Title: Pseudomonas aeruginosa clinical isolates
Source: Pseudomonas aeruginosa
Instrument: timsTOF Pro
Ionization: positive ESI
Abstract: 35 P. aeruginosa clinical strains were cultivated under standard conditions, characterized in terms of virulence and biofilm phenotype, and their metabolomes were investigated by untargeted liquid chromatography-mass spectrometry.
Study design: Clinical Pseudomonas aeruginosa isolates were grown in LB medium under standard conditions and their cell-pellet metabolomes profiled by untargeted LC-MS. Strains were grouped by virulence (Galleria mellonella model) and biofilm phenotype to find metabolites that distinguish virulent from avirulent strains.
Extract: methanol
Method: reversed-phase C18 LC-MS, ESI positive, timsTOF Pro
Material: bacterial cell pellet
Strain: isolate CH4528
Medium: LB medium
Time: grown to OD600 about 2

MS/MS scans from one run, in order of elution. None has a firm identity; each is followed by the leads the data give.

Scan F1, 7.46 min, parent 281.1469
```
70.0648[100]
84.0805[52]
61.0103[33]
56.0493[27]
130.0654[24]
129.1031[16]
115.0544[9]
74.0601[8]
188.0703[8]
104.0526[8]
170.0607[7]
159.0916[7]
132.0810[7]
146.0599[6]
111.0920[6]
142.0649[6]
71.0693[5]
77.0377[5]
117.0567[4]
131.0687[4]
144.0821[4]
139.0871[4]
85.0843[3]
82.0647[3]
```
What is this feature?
Low-mass fragments fit 111.0920 C6H11N2+, 84.0805 C5H10N+, 74.0601 C3H8NO+, 70.0648 C4H8N+, 56.0493 C3H6N+. Often a marker: 84.0805 (lysine or pipecolate immonium), 70.0648 (proline immonium); isomers are possible. No confident formula. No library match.

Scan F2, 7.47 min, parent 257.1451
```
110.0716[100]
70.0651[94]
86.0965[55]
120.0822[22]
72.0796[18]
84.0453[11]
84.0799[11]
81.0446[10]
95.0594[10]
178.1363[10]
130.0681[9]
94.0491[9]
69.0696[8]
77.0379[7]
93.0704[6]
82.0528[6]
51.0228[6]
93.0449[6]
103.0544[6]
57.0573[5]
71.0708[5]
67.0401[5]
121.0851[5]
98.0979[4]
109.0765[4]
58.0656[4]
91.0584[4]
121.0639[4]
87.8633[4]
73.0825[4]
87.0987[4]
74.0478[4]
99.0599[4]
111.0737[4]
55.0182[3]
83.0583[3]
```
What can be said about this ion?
Low-mass fragments fit 110.0716 C5H8N3+, 93.0449 C5H5N2+, 86.0965 C5H12N+, 69.0696 C5H9+, 51.0228 C4H3+. Often a marker: 110.0716 (histidine immonium), 86.0965 (leucine or isoleucine immonium); isomers are possible. No confident formula. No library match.

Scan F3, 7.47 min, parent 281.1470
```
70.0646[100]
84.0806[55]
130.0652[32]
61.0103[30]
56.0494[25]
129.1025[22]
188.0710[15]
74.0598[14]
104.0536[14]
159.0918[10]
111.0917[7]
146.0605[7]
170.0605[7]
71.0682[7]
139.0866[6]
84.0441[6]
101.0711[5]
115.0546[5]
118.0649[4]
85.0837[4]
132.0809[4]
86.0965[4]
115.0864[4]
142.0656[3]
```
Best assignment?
Tentative composition C12H22N2NaO4+. This ion alone may not settle the call.
Peak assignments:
  159.0918 C10H11N2+
  146.0605 C9H8NO+
  139.0866 C7H11N2O+
  130.0652 C9H8N+
  129.1025 C6H13N2O+
  118.0649 C8H8N+
  115.0546 C9H7+
  111.0917 C6H11N2+
  101.0711 C4H9N2O+
  84.0806 C5H10N+
  84.0441 C4H6NO+
  74.0598 C3H8NO+
  70.0646 C4H8N+
  56.0494 C3H6N+

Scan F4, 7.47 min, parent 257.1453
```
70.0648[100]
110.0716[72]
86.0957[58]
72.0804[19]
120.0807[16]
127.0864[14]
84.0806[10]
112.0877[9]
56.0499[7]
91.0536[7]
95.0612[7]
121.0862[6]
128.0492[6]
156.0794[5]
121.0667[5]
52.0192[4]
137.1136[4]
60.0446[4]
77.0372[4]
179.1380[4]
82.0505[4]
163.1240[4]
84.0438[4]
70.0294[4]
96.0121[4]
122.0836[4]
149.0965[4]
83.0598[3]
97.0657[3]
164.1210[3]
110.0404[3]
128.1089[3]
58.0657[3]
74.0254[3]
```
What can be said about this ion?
Low-mass fragments fit 110.0716 C5H8N3+, 84.0806 C5H10N+, 72.0804 C4H10N+, 70.0648 C4H8N+, 56.0499 C3H6N+. Often a marker: 110.0716 (histidine immonium), 70.0648 (proline immonium); isomers are possible. No confident formula. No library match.

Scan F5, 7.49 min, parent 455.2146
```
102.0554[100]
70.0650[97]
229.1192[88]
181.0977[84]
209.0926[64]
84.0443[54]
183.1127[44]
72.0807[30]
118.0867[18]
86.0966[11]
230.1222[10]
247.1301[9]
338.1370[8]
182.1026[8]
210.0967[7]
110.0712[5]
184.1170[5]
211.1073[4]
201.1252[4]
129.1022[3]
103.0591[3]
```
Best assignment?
Ion C20H31N4O8+, likely [M+H]+ of C20H30N4O8; structure open. Class: Polypeptides.
Structure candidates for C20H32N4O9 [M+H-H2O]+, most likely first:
  CC(C)C(NC(=O)C(CCC(=O)O)NC(=O)C1CCCN1C(=O)C(N)CCC(=O)O)C(=O)O (in silico) (0.10)
  something else (0.90)
Peak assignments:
  247.1301 C10H19N2O5+
  229.1192 C10H17N2O4+
  211.1073 C10H15N2O3+
  209.0926 C10H13N2O3+
  183.1127 C9H15N2O2+
  181.0977 C9H13N2O2+
  118.0867 C5H12NO2+
  110.0712 C5H8N3+
  102.0554 C4H8NO2+
  86.0966 C5H12N+
  84.0443 C4H6NO+
  72.0807 C4H10N+
  70.0650 C4H8N+

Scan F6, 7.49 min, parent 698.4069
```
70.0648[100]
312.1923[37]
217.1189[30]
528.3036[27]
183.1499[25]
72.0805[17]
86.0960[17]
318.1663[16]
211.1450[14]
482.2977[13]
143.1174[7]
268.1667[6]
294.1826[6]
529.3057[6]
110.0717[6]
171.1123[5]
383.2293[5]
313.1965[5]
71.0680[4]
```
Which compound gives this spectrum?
Ion C32H56N7O10+, likely [M+H]+ of C32H55N7O10; structure open.
Peak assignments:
  528.3036 C24H42N5O8+
  318.1663 C13H24N3O6+
  268.1667 C13H22N3O3+
  211.1450 C11H19N2O2+
  183.1499 C10H19N2O+
  171.1123 C8H15N2O2+
  143.1174 C7H15N2O+
  110.0717 C5H8N3+
  86.0960 C5H12N+
  72.0805 C4H10N+
  70.0648 C4H8N+

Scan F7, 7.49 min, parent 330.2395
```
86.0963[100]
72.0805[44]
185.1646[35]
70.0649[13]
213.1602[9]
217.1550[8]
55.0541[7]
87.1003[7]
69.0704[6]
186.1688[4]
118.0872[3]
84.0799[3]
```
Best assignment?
Ion C16H32N3O4+, likely [M+H]+ of C16H31N3O4; structure open.
Structure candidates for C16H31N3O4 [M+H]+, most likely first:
  Leu-Val-Val, CC(C)CC(N)C(=O)NC(C(=O)NC(C(=O)O)C(C)C)C(C)C (0.11)
  Ile-Val-Val, CCC(C)C(N)C(=O)NC(C(=O)NC(C(=O)O)C(C)C)C(C)C (0.05)
  Val-Ile-Val, CCC(C)C(NC(=O)C(N)C(C)C)C(=O)NC(C(=O)O)C(C)C (0.05)
  Val-Leu-Val, CC(C)CC(NC(=O)C(N)C(C)C)C(=O)NC(C(=O)O)C(C)C (0.03)
  something else (0.76)
Peak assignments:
  217.1550 C10H21N2O3+
  213.1602 C11H21N2O2+
  185.1646 C10H21N2O+
  86.0963 C5H12N+
  72.0805 C4H10N+
  70.0649 C4H8N+
  69.0704 C5H9+
  55.0541 C4H7+

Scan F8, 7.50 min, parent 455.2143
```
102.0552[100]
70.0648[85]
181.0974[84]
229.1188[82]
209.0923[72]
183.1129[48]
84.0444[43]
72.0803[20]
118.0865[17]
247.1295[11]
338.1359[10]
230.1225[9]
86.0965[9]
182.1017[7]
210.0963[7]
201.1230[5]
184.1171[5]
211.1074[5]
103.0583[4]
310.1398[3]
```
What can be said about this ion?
Ion C20H31N4O8+, likely [M+H]+ of C20H30N4O8; structure open. Class: Polypeptides.
Structure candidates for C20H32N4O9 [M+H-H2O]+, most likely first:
  CC(C)C(NC(=O)C(CCC(=O)O)NC(=O)C1CCCN1C(=O)C(N)CCC(=O)O)C(=O)O (in silico) (0.10)
  something else (0.90)
Peak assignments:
  338.1359 C15H20N3O6+
  247.1295 C10H19N2O5+
  229.1188 C10H17N2O4+
  211.1074 C10H15N2O3+
  209.0923 C10H13N2O3+
  201.1230 C9H17N2O3+
  183.1129 C9H15N2O2+
  181.0974 C9H13N2O2+
  118.0865 C5H12NO2+
  102.0552 C4H8NO2+
  86.0965 C5H12N+
  84.0444 C4H6NO+
  72.0803 C4H10N+
  70.0648 C4H8N+

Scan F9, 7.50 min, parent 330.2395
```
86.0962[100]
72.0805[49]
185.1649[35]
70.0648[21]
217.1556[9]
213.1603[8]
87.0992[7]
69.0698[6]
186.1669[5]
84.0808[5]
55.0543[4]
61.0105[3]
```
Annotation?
Ion C16H32N3O4+, likely [M+H]+ of C16H31N3O4; structure open.
Structure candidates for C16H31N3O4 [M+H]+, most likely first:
  Leu-Val-Val, CC(C)CC(N)C(=O)NC(C(=O)NC(C(=O)O)C(C)C)C(C)C (0.11)
  Ile-Val-Val, CCC(C)C(N)C(=O)NC(C(=O)NC(C(=O)O)C(C)C)C(C)C (0.05)
  Val-Ile-Val, CCC(C)C(NC(=O)C(N)C(C)C)C(=O)NC(C(=O)O)C(C)C (0.05)
  Val-Leu-Val, CC(C)CC(NC(=O)C(N)C(C)C)C(=O)NC(C(=O)O)C(C)C (0.03)
  something else (0.76)
Peak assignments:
  217.1556 C10H21N2O3+
  213.1603 C11H21N2O2+
  185.1649 C10H21N2O+
  86.0962 C5H12N+
  84.0808 C5H10N+
  72.0805 C4H10N+
  70.0648 C4H8N+
  69.0698 C5H9+
  55.0543 C4H7+

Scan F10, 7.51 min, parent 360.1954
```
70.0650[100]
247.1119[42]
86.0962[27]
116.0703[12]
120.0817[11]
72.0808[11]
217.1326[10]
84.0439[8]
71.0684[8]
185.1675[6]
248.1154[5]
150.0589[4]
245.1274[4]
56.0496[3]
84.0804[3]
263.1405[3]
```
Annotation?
Ion C16H30N3O4S+, likely [M+H]+ of C16H29N3O4S; structure open.
Peak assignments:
  247.1119 C10H19N2O3S+
  150.0589 C5H12NO2S+
  120.0817 C8H10N+
  116.0703 C5H10NO2+
  86.0962 C5H12N+
  84.0439 C4H6NO+
  72.0808 C4H10N+
  70.0650 C4H8N+

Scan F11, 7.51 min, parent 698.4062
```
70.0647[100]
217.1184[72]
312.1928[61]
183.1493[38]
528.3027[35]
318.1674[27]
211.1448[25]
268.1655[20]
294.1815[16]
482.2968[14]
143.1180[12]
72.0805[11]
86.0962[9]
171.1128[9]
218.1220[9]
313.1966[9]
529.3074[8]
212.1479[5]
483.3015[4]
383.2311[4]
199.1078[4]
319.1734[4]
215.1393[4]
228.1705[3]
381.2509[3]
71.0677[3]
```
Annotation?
Ion C32H56N7O10+, likely [M+H]+ of C32H55N7O10; structure open.
Peak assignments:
  528.3027 C24H42N5O8+
  294.1815 C15H24N3O3+
  268.1655 C13H22N3O3+
  217.1184 C9H17N2O4+
  211.1448 C11H19N2O2+
  183.1493 C10H19N2O+
  171.1128 C8H15N2O2+
  143.1180 C7H15N2O+
  86.0962 C5H12N+
  72.0805 C4H10N+
  70.0647 C4H8N+

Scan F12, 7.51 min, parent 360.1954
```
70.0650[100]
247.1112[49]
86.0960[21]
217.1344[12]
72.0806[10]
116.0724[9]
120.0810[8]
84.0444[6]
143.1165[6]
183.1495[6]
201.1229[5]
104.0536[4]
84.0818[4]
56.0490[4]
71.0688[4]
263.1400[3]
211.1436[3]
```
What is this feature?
Ion C16H30N3O4S+, likely [M+H]+ of C16H29N3O4S; structure open.
Peak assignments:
  247.1112 C10H19N2O3S+
  217.1344 C13H17N2O+
  201.1229 C9H17N2O3+
  183.1495 C10H19N2O+
  120.0810 C8H10N+
  104.0536 C4H10NS+
  86.0960 C5H12N+
  84.0818 C5H10N+
  84.0444 C4H6NO+
  72.0806 C4H10N+
  70.0650 C4H8N+

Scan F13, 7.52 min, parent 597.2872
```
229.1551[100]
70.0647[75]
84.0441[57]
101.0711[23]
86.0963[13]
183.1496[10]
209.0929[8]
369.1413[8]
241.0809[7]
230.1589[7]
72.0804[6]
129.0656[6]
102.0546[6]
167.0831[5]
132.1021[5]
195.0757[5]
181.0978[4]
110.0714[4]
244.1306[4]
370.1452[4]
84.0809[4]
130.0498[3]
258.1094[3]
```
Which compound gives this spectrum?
Ion C26H41N6O10+, likely [M+H]+ of C26H40N6O10; structure open.
Peak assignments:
  369.1413 C15H21N4O7+
  229.1551 C11H21N2O3+
  209.0929 C10H13N2O3+
  183.1496 C10H19N2O+
  181.0978 C9H13N2O2+
  132.1021 C6H14NO2+
  129.0656 C5H9N2O2+
  110.0714 C5H8N3+
  102.0546 C4H8NO2+
  101.0711 C4H9N2O+
  86.0963 C5H12N+
  84.0441 C4H6NO+
  72.0804 C4H10N+
  70.0647 C4H8N+

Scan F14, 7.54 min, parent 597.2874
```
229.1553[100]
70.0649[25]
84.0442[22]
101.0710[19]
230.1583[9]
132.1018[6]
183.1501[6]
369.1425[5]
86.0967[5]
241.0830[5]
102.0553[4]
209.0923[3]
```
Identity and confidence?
Ion C26H41N6O10+, likely [M+H]+ of C26H40N6O10; structure open.
Peak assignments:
  229.1553 C11H21N2O3+
  183.1501 C10H19N2O+
  132.1018 C6H14NO2+
  101.0710 C4H9N2O+
  86.0967 C5H12N+
  84.0442 C4H6NO+
  70.0649 C4H8N+

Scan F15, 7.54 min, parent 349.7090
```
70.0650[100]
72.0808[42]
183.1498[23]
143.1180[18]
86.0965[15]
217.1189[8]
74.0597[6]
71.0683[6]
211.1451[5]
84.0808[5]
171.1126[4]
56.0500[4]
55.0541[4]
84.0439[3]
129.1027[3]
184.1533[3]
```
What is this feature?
Low-mass fragments fit 143.1180 C7H15N2O+, 86.0965 C5H12N+, 74.0597 C3H8NO+, 72.0808 C4H10N+, 70.0650 C4H8N+. Often a marker: 86.0965 (leucine or isoleucine immonium), 70.0650 (proline immonium); isomers are possible. No confident formula. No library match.

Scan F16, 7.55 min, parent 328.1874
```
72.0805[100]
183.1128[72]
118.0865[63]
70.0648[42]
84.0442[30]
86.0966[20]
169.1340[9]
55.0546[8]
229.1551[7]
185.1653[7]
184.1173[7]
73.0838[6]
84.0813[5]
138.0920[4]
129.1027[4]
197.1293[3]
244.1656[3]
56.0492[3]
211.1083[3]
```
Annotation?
Ion C15H26N3O5+, likely [M+H]+ of C15H25N3O5; structure open.
Structure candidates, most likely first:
  CC(C)C(NC(=O)C(NC(=O)C1CCC(=O)N1)C(C)C)C(=O)O as [M+H]+ (in silico) (0.16)
  Glu-Val-Val, CC(C)C(NC(=O)C(NC(=O)C(N)CCC(=O)O)C(C)C)C(=O)O as [M+H-H2O]+ (0.10)
  something else (0.74)
Peak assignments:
  229.1551 C11H21N2O3+
  185.1653 C10H21N2O+
  183.1128 C9H15N2O2+
  169.1340 C9H17N2O+
  118.0865 C5H12NO2+
  86.0966 C5H12N+
  84.0813 C5H10N+
  84.0442 C4H6NO+
  72.0805 C4H10N+
  70.0648 C4H8N+
  55.0546 C4H7+
